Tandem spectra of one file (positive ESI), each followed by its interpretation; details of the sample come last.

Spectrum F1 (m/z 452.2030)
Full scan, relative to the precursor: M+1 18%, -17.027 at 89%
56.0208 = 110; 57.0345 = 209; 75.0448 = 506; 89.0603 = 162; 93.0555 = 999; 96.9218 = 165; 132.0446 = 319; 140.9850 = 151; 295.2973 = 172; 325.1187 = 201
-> Likely formula C21H26N2O8 ([M+NH4]+, ion C21H30N3O8+). Confidence 0.86. tR 2536 s. Energy setting: 30.
Annotated peaks: 325.1187: C18H17N2O4+; 132.0446: C8H6NO+; 93.0555: C3H9O3+; 89.0603: C4H9O2+; 75.0448: C3H7O2+; 57.0345: C3H5O+
Structure candidates for C21H26N2O8 [M+NH4]+, most likely first: 0.21 O=C(Nc1ccc(Cc2ccc(NC(=O)OCC(O)CO)cc2)cc1)OCC(O)CO (in silico); 0.06 O=C(Nc1ccc(Cc2ccc(NC(=O)OC(CO)CO)cc2)cc1)OC(CO)CO; 0.73 none of these

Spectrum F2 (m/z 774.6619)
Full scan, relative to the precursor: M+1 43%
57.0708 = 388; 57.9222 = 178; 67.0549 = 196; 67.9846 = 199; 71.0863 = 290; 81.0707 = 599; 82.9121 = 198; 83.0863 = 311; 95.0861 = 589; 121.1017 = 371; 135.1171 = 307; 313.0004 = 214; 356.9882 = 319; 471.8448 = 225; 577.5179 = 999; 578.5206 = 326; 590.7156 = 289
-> Ion formula probably C48H88NO6+. A better scan would help confirm this. Confidence 0.84. tR 2605 s. Energy setting: 30.
Annotated peaks: 135.1171: C10H15+; 121.1017: C9H13+; 95.0861: C7H11+; 83.0863: C6H11+; 81.0707: C6H9+; 71.0863: C5H11+; 67.0549: C5H7+; 57.0708: C4H9+

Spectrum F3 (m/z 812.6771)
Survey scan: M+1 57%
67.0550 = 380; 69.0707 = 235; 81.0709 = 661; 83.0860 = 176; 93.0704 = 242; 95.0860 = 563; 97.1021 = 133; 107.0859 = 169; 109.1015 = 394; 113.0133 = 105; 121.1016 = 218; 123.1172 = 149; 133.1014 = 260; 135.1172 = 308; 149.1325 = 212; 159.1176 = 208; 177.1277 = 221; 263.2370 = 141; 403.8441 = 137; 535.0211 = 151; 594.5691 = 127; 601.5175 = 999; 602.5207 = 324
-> Ion formula probably C51H90NO6+. Confidence 0.79. tR 2579 s. Energy setting: 30.
Annotated peaks: 263.2370: C18H31O+; 177.1277: C12H17O+; 159.1176: C12H15+; 149.1325: C11H17+; 135.1172: C10H15+; 133.1014: C10H13+; 123.1172: C9H15+; 121.1016: C9H13+; 109.1015: C8H13+; 107.0859: C8H11+; 97.1021: C7H13+; 95.0860: C7H11+; 93.0704: C7H9+; 83.0860: C6H11+; 81.0709: C6H9+; 69.0707: C5H9+; 67.0550: C5H7+

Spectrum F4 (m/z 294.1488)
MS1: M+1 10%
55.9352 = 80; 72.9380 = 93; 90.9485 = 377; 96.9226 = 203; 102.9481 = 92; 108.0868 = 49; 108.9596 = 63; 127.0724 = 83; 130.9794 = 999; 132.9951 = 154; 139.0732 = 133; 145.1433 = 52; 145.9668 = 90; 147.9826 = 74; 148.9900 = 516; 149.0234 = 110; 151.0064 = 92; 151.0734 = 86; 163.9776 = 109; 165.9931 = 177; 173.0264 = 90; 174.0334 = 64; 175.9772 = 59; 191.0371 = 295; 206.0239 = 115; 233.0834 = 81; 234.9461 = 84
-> Likely iron adduct ion: FeC12H30O4+. Confidence 0.83. tR 2554 s. Energy setting: 30.

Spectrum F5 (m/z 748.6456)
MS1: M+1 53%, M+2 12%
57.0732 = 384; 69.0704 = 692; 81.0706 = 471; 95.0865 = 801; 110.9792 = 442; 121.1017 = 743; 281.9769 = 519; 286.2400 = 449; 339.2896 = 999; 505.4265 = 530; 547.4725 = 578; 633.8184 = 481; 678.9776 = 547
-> Ion formula probably C46H86NO6+. tR 2569 s. Energy setting: 30.
Annotated peaks: 547.4725: C35H63O4+; 505.4265: C32H57O4+; 339.2896: C21H39O3+; 121.1017: C9H13+; 95.0865: C7H11+; 81.0706: C6H9+; 69.0704: C5H9+

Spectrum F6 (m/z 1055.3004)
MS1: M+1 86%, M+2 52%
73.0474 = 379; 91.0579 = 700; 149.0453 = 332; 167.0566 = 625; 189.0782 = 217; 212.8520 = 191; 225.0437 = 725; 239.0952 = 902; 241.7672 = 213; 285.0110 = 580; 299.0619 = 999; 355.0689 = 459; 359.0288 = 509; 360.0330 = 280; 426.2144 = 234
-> Likely siloxane background ion. Confidence 0.95. tR 2523 s. Energy setting: 30.

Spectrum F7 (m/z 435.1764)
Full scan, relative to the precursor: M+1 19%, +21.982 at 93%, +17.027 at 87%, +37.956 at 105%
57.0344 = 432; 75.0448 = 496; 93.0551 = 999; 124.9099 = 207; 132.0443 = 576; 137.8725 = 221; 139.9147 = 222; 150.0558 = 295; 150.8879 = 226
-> Ion formula probably C21H27N2O8+. Confidence 0.63. tR 2525 s. Energy setting: 30.
Annotated peaks: 150.0558: C8H8NO2+; 132.0443: C8H6NO+; 93.0551: C3H9O3+; 75.0448: C3H7O2+; 57.0344: C3H5O+
Structure candidates for C21H26N2O8 [M+H]+, most likely first: 0.18 O=C(Nc1ccc(Cc2ccc(NC(=O)OCC(O)CO)cc2)cc1)OCC(O)CO (in silico); 0.82 none of these

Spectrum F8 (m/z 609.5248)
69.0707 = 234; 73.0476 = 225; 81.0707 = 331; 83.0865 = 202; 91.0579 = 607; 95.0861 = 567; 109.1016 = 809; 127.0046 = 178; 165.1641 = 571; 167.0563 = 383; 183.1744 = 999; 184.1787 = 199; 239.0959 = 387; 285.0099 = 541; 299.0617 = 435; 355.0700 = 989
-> No formula scored well. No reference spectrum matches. The spectrum may be mixed. tR 2593 s. Energy setting: 30.

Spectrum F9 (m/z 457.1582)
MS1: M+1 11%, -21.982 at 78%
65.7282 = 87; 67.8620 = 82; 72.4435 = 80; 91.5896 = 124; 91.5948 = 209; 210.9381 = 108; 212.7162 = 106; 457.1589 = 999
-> Composition C21H26N2NaO8+; not identified further. Another ion of the same compound would help confirm this. tR 2600 s. Energy setting: 30.

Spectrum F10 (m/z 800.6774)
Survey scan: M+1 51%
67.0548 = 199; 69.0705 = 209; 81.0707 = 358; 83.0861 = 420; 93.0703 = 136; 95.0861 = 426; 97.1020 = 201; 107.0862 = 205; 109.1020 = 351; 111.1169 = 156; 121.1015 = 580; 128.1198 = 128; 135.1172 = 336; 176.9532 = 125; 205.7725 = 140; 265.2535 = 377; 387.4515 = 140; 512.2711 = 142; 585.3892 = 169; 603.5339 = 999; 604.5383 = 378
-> Composition C50H90NO6+; not identified further. Confidence 0.93. tR 2609 s. Energy setting: 30.
Annotated peaks: 265.2535: C18H33O+; 135.1172: C10H15+; 121.1015: C9H13+; 111.1169: C8H15+; 109.1020: C8H13+; 107.0862: C8H11+; 97.1020: C7H13+; 95.0861: C7H11+; 93.0703: C7H9+; 83.0861: C6H11+; 81.0707: C6H9+; 69.0705: C5H9+; 67.0548: C5H7+

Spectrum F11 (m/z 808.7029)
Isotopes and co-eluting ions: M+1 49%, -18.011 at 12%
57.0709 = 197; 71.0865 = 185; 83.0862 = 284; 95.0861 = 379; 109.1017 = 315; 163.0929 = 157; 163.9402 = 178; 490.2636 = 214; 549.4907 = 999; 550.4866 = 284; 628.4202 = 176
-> No formula scored well. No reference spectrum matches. tR 2613 s. Energy setting: 30.

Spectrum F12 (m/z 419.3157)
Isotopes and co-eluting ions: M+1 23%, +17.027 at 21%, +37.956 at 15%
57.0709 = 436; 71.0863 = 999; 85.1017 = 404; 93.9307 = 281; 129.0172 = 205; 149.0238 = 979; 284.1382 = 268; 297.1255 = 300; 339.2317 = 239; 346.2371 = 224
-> Likely formula C26H42O4 ([M+H]+, ion C26H43O4+). This spectrum alone may not be enough to confirm it. Confidence 0.71. tR 2608 s. Energy setting: 30.
Annotated peaks: 149.0238: C8H5O3+; 85.1017: C6H13+; 71.0863: C5H11+; 57.0709: C4H9+

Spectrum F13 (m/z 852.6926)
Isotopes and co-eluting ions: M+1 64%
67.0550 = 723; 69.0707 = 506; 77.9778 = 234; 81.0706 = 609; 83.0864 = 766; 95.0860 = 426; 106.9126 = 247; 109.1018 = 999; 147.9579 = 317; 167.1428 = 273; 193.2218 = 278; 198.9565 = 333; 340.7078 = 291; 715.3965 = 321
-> No formula scored well. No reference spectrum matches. tR 2534 s. Energy setting: 30.

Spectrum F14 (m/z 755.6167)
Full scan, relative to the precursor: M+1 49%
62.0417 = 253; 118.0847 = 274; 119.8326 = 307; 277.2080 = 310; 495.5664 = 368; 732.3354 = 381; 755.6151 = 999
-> Composition C46H84NaO6+; not identified further. Another ion of the same compound would help confirm this. tR 2618 s. Energy setting: 30.

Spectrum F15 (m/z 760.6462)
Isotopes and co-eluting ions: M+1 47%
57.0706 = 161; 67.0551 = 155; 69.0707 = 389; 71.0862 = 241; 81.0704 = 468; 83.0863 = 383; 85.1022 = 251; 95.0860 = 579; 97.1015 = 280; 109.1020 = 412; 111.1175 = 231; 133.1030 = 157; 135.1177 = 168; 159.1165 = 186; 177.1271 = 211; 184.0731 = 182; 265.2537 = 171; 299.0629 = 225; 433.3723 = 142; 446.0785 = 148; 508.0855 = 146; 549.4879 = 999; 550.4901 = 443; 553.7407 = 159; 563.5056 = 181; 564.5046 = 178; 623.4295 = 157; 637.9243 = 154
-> No formula scored well. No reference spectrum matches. tR 2552 s. Energy setting: 30.

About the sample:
Study organism: Reticulitermes speratus
Instrument: Q Exactive
Run details: isolate: SQMC_MT552; tissue: Secondary queen midgut content; organism: Reticulitermes speratus; sex: female
Accession: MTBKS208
